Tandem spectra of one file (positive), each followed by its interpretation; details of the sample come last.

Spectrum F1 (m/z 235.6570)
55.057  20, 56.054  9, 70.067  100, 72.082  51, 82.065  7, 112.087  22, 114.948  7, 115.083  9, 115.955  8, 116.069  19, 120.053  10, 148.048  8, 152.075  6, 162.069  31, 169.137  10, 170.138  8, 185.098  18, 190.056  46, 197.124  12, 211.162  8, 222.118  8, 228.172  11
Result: No confident match or formula. Retention 3.6 min.

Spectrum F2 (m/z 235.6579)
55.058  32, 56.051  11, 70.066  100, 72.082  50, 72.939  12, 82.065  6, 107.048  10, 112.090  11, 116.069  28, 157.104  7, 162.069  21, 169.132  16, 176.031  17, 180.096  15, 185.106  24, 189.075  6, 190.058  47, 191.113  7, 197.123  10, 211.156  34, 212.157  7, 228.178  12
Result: Unassigned. Retention 3.6 min.

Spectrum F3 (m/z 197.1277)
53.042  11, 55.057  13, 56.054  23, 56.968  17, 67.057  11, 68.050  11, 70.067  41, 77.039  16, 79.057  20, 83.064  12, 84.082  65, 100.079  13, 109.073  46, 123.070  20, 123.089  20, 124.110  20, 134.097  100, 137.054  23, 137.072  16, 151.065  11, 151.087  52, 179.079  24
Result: Likely formula C10H16N2O2 ([M+H]+, ion C10H17N2O2+). Some main peaks are unassigned, so the spectrum may be mixed. Retention 3.6 min.

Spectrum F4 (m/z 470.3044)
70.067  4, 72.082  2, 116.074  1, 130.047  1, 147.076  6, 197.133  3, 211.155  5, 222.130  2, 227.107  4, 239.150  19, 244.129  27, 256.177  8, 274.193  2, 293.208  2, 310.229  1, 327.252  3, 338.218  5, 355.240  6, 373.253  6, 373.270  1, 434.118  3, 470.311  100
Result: Small ions: 147.076 C5H11N2O3+, 72.082 C4H10N+. Retention 3.6 min.

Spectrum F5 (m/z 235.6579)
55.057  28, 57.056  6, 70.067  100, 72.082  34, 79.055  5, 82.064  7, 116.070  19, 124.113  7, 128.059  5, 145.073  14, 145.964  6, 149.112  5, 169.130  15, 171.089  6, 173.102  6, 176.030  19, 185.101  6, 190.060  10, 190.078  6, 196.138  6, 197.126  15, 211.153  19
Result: Unassigned. Retention 3.6 min.

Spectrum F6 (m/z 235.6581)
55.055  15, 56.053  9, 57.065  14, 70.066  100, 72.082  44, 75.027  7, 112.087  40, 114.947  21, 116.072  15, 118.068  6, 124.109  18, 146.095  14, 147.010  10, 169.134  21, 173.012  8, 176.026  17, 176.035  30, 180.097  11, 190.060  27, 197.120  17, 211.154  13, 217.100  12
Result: No confident match or formula. Retention 3.6 min.

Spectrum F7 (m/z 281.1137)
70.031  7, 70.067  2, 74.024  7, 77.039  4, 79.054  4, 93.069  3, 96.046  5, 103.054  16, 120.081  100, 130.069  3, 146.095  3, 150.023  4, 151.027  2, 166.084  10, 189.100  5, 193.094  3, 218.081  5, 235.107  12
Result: Tentatively beta-aspartyl-phenylalanine, NC(CC(=O)NC(Cc1ccccc1)C(=O)O)C(=O)O (C13H16N2O5, [M+H]+). (p = 0.51). Retention 3.6 min.
Possible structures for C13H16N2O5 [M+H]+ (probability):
  beta-aspartyl-phenylalanine, NC(CC(=O)NC(Cc1ccccc1)C(=O)O)C(=O)O: 0.51
  Asp-Phe, NC(CC(=O)O)C(=O)NC(Cc1ccccc1)C(=O)O: 0.06
  none of these: 0.43
Peak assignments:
  74.024 C2H4NO2+
  103.054 C8H7+
  120.081 C8H10N+
  218.081 C12H12NO3+ (CH5NO2 lost)
  235.107 C12H15N2O3+ (CH2O2 lost)

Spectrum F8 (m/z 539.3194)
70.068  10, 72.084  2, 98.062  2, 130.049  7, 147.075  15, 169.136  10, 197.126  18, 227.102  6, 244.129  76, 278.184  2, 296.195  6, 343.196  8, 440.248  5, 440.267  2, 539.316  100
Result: Tentatively CC(C)C(N)C(=O)N1CCCC1C(=O)NC(C(=O)N1CCCC1C(=O)NC(CCC(N)=O)C(=O)O)C(C)C or a related isomer (C25H42N6O7, [M+H]+). Likely class: Carboxylic acids and derivatives. (p = 0.63). Retention 3.6 min.
Possible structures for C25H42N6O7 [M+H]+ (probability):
  CC(C)C(N)C(=O)N1CCCC1C(=O)NC(C(=O)N1CCCC1C(=O)NC(CCC(N)=O)C(=O)O)C(C)C: 0.63
  none of these: 0.37
Peak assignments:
  130.049 C5H8NO3+
  197.126 C8H15N5O+•
  227.102 C10H15N2O4+
  244.129 C10H18N3O4+
  440.248 C20H34N5O6+ (C5H9NO lost)
  539.316 C25H43N6O7+ precursor

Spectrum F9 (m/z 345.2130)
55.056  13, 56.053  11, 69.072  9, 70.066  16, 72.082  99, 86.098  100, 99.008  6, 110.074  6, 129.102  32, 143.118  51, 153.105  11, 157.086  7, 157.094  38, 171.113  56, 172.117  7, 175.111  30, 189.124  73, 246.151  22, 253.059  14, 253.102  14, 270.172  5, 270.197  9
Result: Likely formula C15H28N4O5 ([M+H]+, ion C15H29N4O5+). Likely class: Polypeptides. (p = 0.96). Retention 3.7 min.
Possible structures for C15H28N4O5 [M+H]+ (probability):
  CCC(C)C(NC(=O)CN)C(=O)NC(C(=O)NCC(=O)O)C(C)C (in silico): 0.07
  CCC(C)C(N)C(=O)NCC(=O)NC(C(=O)NCC(=O)O)C(C)C (in silico): 0.06
  none of these: 0.87
Peak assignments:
  70.066 C4H8N+
  72.082 C4H10N+
  99.008 C4H3O3+
  129.102 C6H13N2O+
  143.118 C7H15N2O+
  157.086 C8H13O3+
  171.113 C8H15N2O2+
  175.111 C12H15O+
  189.124 C8H17N2O3+
  270.172 C14H24NO4+ (CH5N3O lost)

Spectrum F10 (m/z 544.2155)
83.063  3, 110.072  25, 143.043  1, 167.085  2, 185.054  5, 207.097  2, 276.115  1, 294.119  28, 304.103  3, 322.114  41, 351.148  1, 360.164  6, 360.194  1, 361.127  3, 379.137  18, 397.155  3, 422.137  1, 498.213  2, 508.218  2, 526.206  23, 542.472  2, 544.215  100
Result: Likely formula C24H29N7O8 ([M+H]+, ion C24H30N7O8+). Likely class: Polypeptides. (p = 0.87). Retention 3.7 min.
Peak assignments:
  110.072 C5H8N3+
  167.085 C13H11+
  322.114 C13H16N5O5+
  498.213 C23H28N7O6+ (CH2O2 lost)
  526.206 C24H28N7O7+ (H2O lost)
  544.215 C24H30N7O8+ precursor

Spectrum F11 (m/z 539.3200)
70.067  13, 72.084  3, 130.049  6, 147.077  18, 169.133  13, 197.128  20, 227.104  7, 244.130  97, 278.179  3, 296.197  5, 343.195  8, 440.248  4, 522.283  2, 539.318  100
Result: Tentatively CC(C)C(N)C(=O)N1CCCC1C(=O)NC(C(=O)N1CCCC1C(=O)NC(CCC(N)=O)C(=O)O)C(C)C or a related isomer (C25H42N6O7, [M+H]+). Likely class: Carboxylic acids and derivatives. (p = 0.63). Retention 3.7 min.
Possible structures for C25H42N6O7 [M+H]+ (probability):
  CC(C)C(N)C(=O)N1CCCC1C(=O)NC(C(=O)N1CCCC1C(=O)NC(CCC(N)=O)C(=O)O)C(C)C: 0.63
  none of these: 0.37
Peak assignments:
  130.049 C5H8NO3+
  147.077 C5H11N2O3+
  197.128 C10H17N2O2+
  244.130 C10H18N3O4+
  296.197 C15H26N3O3+
  343.195 C10H27N6O7+
  539.318 C25H43N6O7+ precursor

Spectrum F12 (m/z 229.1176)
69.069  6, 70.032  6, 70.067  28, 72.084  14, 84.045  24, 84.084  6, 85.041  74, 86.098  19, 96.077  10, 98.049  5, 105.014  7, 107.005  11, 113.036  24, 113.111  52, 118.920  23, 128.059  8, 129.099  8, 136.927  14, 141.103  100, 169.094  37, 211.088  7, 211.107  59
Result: Ion formula probably C10H17N2O4+. This spectrum alone may not be enough to confirm it. Retention 3.7 min.

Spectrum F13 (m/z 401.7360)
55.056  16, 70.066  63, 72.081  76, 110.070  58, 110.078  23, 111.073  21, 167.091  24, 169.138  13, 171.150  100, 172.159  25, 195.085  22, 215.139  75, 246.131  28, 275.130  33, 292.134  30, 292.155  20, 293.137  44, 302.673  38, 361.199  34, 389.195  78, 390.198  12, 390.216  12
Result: Small ions: 171.150 C9H19N2O+, 72.081 C4H10N+, 70.066 C4H8N+. Retention 3.7 min.

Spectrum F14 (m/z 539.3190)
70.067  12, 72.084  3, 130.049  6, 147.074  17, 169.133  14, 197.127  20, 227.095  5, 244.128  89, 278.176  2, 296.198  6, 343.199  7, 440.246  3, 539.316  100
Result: Tentatively CC(C)C(N)C(=O)N1CCCC1C(=O)NC(C(=O)N1CCCC1C(=O)NC(CCC(N)=O)C(=O)O)C(C)C or a related isomer (C25H42N6O7, [M+H]+). (p = 0.63). Retention 3.7 min.
Possible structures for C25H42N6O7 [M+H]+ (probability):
  CC(C)C(N)C(=O)N1CCCC1C(=O)NC(C(=O)N1CCCC1C(=O)NC(CCC(N)=O)C(=O)O)C(C)C: 0.63
  none of these: 0.37
Peak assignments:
  130.049 C5H8NO3+
  169.133 C9H17N2O+
  296.198 C15H26N3O3+
  343.199 C15H27N4O5+
  539.316 C25H43N6O7+ precursor

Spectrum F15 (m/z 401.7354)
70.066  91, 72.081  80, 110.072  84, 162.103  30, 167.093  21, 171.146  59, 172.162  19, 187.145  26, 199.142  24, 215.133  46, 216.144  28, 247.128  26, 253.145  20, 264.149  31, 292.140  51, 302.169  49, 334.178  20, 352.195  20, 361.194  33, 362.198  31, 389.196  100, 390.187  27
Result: Small ions: 72.081 C4H10N+, 70.066 C4H8N+. Retention 3.7 min.

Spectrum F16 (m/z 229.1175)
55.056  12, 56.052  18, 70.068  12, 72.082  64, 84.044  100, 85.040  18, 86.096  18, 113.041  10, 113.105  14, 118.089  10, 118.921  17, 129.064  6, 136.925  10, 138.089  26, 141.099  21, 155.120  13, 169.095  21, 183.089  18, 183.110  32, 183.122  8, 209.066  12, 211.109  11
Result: Ion formula probably C10H17N2O4+. This spectrum alone may not be enough to confirm it. (p = 0.79). Retention 3.7 min.
Possible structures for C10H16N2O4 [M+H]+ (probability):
  Pyroglutamylvaline, CC(C)C(NC(=O)C1CCC(=O)N1)C(=O)O: 0.21
  3-(3,6-dioxo-5-propan-2-ylpiperazin-2-yl)propanoic acid, CC(C)C1NC(=O)C(CCC(=O)O)NC1=O: 0.05
  none of these: 0.74
Peak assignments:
  72.082 C4H10N+
  84.044 C4H6NO+
  85.040 C3H5N2O+
  86.096 C5H12N+
  183.089 C9H13NO3+•
  211.109 C10H15N2O3+ (H2O lost)

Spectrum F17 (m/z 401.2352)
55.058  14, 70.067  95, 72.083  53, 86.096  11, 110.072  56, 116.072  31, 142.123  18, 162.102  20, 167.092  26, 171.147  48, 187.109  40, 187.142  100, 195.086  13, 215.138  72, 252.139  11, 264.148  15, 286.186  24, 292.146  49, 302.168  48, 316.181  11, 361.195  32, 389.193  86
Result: Small ions: 116.072 C5H10NO2+, 86.096 C5H12N+. Retention 3.7 min.

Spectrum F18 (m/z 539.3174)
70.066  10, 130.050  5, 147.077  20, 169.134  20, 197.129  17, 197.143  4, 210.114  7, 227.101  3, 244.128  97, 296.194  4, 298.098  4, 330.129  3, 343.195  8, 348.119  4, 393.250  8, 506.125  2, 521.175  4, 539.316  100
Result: Tentatively CC(C)C(N)C(=O)N1CCCC1C(=O)NC(C(=O)N1CCCC1C(=O)NC(CCC(N)=O)C(=O)O)C(C)C or a related isomer (C25H42N6O7, [M+H]+). Likely class: Carboxylic acids and derivatives. (p = 0.62). Retention 3.7 min.
Possible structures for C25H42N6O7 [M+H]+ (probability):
  CC(C)C(N)C(=O)N1CCCC1C(=O)NC(C(=O)N1CCCC1C(=O)NC(CCC(N)=O)C(=O)O)C(C)C: 0.62
  none of these: 0.38
Peak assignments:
  70.066 C4H8N+
  130.050 C5H8NO3+
  147.077 C5H11N2O3+
  169.134 C9H17N2O+
  197.129 C10H17N2O2+
  210.114 C11H16NO3+
  296.194 C10H26N5O5+
  343.195 C10H27N6O7+
  393.250 C20H33N4O4+
  539.316 C25H43N6O7+ precursor

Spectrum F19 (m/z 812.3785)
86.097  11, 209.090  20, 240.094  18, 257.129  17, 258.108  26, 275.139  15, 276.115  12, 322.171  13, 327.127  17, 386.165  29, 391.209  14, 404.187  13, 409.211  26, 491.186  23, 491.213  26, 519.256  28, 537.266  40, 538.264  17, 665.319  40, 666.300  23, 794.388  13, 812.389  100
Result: Small ions: 86.097 C5H12N+. Retention 3.8 min.

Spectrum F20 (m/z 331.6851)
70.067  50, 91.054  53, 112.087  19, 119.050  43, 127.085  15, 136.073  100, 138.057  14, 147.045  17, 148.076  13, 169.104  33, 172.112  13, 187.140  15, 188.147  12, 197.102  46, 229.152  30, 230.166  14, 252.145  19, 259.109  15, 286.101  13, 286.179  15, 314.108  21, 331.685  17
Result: Small ions: 91.054 C7H7+. Retention 3.8 min.

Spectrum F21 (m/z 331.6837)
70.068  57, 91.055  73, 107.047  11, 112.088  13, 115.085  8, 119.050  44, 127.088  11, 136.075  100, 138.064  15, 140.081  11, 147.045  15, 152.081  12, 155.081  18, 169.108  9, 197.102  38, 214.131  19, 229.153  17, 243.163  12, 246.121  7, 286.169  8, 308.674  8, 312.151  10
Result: Small ions: 127.088 C6H11N2O+, 91.055 C7H7+. Retention 3.8 min.

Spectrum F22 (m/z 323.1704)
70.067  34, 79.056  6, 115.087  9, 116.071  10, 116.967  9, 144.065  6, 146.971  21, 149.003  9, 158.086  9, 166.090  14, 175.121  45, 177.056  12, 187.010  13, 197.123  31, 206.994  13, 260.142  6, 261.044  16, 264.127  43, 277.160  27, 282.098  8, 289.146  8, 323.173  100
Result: Small ions: 116.071 C5H10NO2+, 115.087 C5H11N2O+. Retention 3.9 min.

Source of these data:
Source given for the study: vinegar
Mass spectrometer: Agilent 5977B,  TripleTOF5600
Material: commercial vinegar
Dataset: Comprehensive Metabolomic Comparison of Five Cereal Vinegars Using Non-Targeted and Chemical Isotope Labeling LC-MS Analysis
